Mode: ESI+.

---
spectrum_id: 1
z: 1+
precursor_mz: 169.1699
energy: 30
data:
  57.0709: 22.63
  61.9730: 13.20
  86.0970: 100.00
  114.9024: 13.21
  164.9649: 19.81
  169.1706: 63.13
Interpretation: Fragment formulas: 86.0970 C5H12N+, 57.0709 C4H9+. Likely formula C10H20N2 ([M+H]+, ion C10H21N2+). Confidence 0.73. RT = 10.5 min.
Candidates for C10H20N2 [M+H]+, with the chance of each: 3-(methylamino)-2-propan-2-ylhexanenitrile, CCCC(NC)C(C#N)C(C)C (12%); 4-Piperidinopiperidine, C1CCN(C2CCNCC2)CC1 (10%); other (78%)

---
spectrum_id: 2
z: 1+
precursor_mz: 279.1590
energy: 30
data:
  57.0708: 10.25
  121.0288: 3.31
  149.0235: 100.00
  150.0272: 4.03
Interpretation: Fragments: 149.0235 C8H5O3+, 57.0708 C4H9+. [M+H]+ of C16H22O4; a weak lead is Dibutyl phthalate, CCCCOC(=O)c1ccccc1C(=O)OCCCC or something close to it. Confidence 0.68. RT = 10.5 min.
Candidates for C16H22O4 [M+H]+, with the chance of each: Dibutyl phthalate, CCCCOC(=O)c1ccccc1C(=O)OCCCC (68%); Diisobutyl phthalate, CC(C)COC(=O)c1ccccc1C(=O)OCC(C)C (9%); other (23%)

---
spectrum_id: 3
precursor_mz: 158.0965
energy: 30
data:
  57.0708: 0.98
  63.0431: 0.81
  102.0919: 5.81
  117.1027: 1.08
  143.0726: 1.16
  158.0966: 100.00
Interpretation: Ion formula probably C11H12N+. May be an in-source fragment. RT = 10.5 min

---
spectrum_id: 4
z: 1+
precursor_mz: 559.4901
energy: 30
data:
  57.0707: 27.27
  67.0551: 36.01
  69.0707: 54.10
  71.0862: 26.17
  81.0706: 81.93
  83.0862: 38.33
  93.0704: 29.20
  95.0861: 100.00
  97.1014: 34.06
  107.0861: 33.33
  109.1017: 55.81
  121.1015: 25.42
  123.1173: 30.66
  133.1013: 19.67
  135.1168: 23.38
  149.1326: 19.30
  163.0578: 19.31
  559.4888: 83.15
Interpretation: Low-mass fragments fit 109.1017 C8H13+, 95.0861 C7H11+, 83.0862 C6H11+, 81.0706 C6H9+, 69.0707 C5H9+. Formula: undetermined. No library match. RT = 10.6 min

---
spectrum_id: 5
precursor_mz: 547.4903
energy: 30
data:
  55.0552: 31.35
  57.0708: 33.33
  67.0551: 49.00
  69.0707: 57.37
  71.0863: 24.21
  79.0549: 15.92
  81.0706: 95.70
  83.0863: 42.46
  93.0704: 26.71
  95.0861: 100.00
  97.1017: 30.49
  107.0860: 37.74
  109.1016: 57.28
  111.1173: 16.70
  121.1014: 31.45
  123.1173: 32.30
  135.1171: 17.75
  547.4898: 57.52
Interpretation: Low-mass fragments fit 109.1016 C8H13+, 95.0861 C7H11+, 81.0706 C6H9+, 69.0707 C5H9+, 67.0551 C5H7+. Tentative formulas, best first: C36H67OS+ (95% of fragment height). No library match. RT = 10.6 min

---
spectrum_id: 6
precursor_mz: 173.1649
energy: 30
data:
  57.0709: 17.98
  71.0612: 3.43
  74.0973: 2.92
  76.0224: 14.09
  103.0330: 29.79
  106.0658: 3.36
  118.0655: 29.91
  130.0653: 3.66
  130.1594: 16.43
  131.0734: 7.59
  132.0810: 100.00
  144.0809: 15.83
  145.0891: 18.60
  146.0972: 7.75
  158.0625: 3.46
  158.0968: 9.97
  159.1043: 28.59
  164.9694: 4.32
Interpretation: Ion formula probably C9H21N2O+. This spectrum alone may not be enough to confirm it. Some main peaks are unassigned, so the spectrum may be mixed. The spectrum may be mixed. RT = 10.5 min

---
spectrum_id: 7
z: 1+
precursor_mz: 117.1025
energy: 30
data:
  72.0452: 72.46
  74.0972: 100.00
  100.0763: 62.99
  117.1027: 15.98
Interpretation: Precursor loses NH3 to 100.0763, HNCO to 74.0972, C2H7N to 72.0452. Main product ions: 100.0763 C5H10NO+, 74.0972 C4H12N+, 72.0452 C3H6NO+. [M+H]+ of C5H12N2O, probably 1,1-diethylurea, CCN(CC)C(N)=O. Likely class: Organic carbonic acids and derivatives. Confidence 0.75. RT = 10.5 min.
Candidates for C5H12N2O [M+H]+, with the chance of each: 1,1-diethylurea, CCN(CC)C(N)=O (75%); other (25%)

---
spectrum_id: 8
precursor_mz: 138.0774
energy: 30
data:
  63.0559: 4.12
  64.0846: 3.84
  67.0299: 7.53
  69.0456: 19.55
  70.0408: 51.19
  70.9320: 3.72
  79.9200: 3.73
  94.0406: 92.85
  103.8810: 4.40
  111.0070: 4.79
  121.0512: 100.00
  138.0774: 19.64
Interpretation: Precursor loses NH3 to 121.0512. Likely formula C5H7N5 ([M+H]+, ion C5H8N5+). Confidence 0.73. The spectrum may be mixed. RT = 10.5 min

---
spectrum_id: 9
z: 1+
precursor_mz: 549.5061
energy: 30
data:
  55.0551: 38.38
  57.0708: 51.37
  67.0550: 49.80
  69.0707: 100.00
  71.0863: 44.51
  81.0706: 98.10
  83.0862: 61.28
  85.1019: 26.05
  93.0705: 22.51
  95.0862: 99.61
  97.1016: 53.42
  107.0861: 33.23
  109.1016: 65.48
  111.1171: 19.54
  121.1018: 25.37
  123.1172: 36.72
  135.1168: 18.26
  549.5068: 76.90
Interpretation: Low-mass fragments fit 109.1016 C8H13+, 95.0862 C7H11+, 83.0862 C6H11+, 81.0706 C6H9+, 69.0707 C5H9+. Tentative formulas, best first: C36H69OS+ (94% of fragment height). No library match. RT = 10.6 min

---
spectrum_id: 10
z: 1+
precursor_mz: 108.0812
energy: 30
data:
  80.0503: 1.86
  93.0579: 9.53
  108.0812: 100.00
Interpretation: Precursor loses C2H4 to 80.0503. Likely formula C7H9N ([M+H]+, ion C7H10N+). Confidence 0.87. RT = 10.6 min.
Candidates for C7H9N [M+H]+, with the chance of each: 3-ethylpyridine, CCc1cccnc1 (37%); N-Methylaniline, CNc1ccccc1 (6%); 4-Methylaniline, Cc1ccc(N)cc1 (5%); other (52%)

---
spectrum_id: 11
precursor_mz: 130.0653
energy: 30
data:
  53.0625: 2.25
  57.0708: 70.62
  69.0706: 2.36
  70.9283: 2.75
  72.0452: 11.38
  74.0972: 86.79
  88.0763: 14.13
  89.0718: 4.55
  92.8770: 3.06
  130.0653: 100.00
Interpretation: Formula: undetermined. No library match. The spectrum may be mixed. RT = 10.5 min

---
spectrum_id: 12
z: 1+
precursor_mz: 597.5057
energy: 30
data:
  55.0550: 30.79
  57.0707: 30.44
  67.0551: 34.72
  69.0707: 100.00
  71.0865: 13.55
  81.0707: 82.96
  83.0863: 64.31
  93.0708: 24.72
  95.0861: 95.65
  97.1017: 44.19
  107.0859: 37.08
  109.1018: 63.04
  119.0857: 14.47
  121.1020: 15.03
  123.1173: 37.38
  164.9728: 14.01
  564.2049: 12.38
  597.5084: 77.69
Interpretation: Low-mass fragments fit 109.1018 C8H13+, 95.0861 C7H11+, 83.0863 C6H11+, 81.0707 C6H9+, 69.0707 C5H9+. Formula: undetermined. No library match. RT = 10.5 min

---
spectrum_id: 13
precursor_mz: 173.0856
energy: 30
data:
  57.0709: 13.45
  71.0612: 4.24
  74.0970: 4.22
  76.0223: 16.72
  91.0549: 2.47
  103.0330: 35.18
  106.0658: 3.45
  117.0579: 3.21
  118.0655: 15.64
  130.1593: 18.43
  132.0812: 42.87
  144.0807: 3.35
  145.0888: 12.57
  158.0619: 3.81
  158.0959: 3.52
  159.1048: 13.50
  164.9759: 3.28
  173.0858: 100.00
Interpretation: Main product ions: 103.0330 C3H7N2S+, 76.0223 C2H6NS+, 74.0970 C4H12N+, 71.0612 C3H7N2+, 57.0709 C4H9+. Ion formula probably C6H13N4S+. RT = 10.6 min

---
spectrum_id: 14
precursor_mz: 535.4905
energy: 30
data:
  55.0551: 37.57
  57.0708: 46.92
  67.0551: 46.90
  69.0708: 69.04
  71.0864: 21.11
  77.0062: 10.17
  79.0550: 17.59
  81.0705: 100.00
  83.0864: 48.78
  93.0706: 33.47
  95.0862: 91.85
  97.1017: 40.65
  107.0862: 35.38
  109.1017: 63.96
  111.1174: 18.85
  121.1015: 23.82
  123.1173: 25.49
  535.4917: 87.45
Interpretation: Low-mass fragments fit 109.1017 C8H13+, 95.0862 C7H11+, 83.0864 C6H11+, 81.0705 C6H9+, 69.0708 C5H9+. Tentative formulas, best first: C35H67OS+ (89% of fragment height). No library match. RT = 10.6 min

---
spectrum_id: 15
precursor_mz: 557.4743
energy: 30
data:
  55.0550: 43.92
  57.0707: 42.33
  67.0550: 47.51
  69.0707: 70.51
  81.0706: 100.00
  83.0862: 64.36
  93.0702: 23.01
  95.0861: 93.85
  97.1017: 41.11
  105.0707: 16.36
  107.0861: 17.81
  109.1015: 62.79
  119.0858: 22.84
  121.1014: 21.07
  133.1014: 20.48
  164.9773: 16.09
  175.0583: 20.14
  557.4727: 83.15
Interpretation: Low-mass fragments fit 109.1015 C8H13+, 95.0861 C7H11+, 83.0862 C6H11+, 81.0706 C6H9+, 69.0707 C5H9+. Formula: undetermined. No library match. RT = 10.6 min

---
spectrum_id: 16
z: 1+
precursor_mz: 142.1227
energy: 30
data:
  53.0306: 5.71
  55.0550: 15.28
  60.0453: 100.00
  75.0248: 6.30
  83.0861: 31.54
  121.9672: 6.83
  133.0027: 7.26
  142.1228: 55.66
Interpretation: Assigned ions: 83.0861 C6H11+, 60.0453 C2H6NO+, 55.0550 C4H7+. Likely formula C8H15NO ([M+H]+, ion C8H16NO+). Confidence 0.90. RT = 10.6 min.
Candidates for C8H15NO [M+H]+, with the chance of each: N-Cyclohexylacetamide, CC(=O)NC1CCCCC1 (47%); other (53%)

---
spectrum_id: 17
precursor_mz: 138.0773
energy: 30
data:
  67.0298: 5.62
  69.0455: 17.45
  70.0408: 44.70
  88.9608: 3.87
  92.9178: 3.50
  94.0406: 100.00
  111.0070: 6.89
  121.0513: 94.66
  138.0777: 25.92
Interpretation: Precursor loses NH3 to 121.0513. Assigned ions: 121.0513 C5H5N4+, 94.0406 C4H4N3+, 69.0455 C3H5N2+. Likely formula C5H7N5 ([M+H]+, ion C5H8N5+). Confidence 0.73. The spectrum may be mixed. RT = 10.6 min

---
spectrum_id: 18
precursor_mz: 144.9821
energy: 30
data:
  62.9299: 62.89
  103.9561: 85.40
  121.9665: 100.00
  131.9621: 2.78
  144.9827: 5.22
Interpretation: Reads as inorganic or metal-containing ion. Confidence 0.80. RT = 10.6 min

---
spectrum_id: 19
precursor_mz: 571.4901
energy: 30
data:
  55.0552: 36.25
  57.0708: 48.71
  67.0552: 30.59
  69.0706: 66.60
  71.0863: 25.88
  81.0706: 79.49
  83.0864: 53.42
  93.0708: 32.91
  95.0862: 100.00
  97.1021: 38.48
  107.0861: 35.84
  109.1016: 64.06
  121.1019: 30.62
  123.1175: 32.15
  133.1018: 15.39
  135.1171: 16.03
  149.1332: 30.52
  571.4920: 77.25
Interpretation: Low-mass fragments fit 109.1016 C8H13+, 95.0862 C7H11+, 83.0864 C6H11+, 81.0706 C6H9+, 69.0706 C5H9+. Formula: undetermined. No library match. RT = 10.5 min

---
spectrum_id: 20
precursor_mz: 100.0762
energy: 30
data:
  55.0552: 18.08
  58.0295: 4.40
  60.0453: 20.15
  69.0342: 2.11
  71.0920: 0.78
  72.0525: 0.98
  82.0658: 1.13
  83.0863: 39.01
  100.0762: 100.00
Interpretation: Precursor loses C3H6 to 58.0295, CH3NO to 55.0552. Peaks explained: 69.0342 C4H5O+, 60.0453 C2H6NO+, 58.0295 C2H4NO+, 55.0552 C4H7+. Ion formula probably C5H10NO+. Confidence 0.88. RT = 10.5 min.
Candidates for C5H9NO [M+H]+, with the chance of each: alpha-Valerolactam, CCCC1NC1=O (10%); other (90%)

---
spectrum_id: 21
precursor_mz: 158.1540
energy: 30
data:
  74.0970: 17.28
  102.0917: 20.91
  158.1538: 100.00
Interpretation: Precursor loses C4H8 to 102.0917. Likely formula C9H19NO ([M+H]+, ion C9H20NO+). This scan alone may not settle the call. Confidence 0.79. The spectrum may be mixed. RT = 10.5 min.
Candidates for C9H19NO [M+H]+, with the chance of each: N,N-dibutylformamide, CCCCN(C=O)CCCC (7%); N-(2-methylpropyl)pentanamide, CCCCC(=O)NCC(C)C (3%); other (90%)

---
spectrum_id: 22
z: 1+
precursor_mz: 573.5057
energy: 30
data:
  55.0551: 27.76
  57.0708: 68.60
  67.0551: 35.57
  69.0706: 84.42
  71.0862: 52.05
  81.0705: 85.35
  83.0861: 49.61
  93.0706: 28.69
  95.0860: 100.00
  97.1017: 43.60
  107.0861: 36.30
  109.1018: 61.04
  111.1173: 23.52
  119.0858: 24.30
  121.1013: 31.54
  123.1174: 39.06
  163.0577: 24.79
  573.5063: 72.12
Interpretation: Low-mass fragments fit 109.1018 C8H13+, 95.0860 C7H11+, 81.0705 C6H9+, 69.0706 C5H9+, 57.0708 C4H9+. Formula: undetermined. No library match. RT = 10.6 min

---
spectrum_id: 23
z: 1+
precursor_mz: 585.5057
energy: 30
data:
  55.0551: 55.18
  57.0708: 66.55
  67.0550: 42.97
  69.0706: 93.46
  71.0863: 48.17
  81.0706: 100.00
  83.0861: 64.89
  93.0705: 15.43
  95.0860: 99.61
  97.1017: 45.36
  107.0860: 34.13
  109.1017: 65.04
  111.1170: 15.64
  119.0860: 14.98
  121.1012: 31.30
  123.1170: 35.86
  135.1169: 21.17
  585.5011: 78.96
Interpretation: Low-mass fragments fit 109.1017 C8H13+, 95.0860 C7H11+, 81.0706 C6H9+, 69.0706 C5H9+, 57.0708 C4H9+. Tentative formulas, best first: C39H69OS+ (94% of fragment height). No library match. RT = 10.5 min

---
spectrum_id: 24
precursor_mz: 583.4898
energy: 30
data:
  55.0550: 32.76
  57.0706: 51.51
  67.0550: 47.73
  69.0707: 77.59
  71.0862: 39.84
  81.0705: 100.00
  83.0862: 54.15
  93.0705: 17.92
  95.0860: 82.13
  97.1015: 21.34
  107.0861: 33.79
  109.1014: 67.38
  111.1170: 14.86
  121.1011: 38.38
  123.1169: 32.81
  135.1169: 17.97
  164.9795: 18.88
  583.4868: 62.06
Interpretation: Low-mass fragments fit 109.1014 C8H13+, 95.0860 C7H11+, 83.0862 C6H11+, 81.0705 C6H9+, 69.0707 C5H9+. Formula: undetermined. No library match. RT = 10.6 min

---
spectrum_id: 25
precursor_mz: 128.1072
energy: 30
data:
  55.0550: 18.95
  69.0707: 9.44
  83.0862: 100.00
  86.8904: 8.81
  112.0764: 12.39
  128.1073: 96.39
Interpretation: Precursor loses CH3NO to 83.0862. Likely formula C7H13NO ([M+H]+, ion C7H14NO+). Confidence 0.77. RT = 10.6 min.
Candidates for C7H13NO [M+H]+, with the chance of each: N-Cyclohexylformamide, O=CNC1CCCCC1 (47%); Cyclohexanecarboxamide, NC(=O)C1CCCCC1 (10%); 4,6-dimethylpiperidin-2-one, CC1CC(=O)NC(C)C1 (4%); other (39%)

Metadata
Source: Homo sapiens
Instrument: Thermo Q Exactive Orbitrap
Run details: strain: 5637 bladder cancer cell line; material: cultured cells; time: 24 h; method: positive mode, reversed phase; treatment: normoxia (control); chromatography: Reversed phase; Acquity UPLC HSS T3 (150 x 2.1mm,1.8um)
Project: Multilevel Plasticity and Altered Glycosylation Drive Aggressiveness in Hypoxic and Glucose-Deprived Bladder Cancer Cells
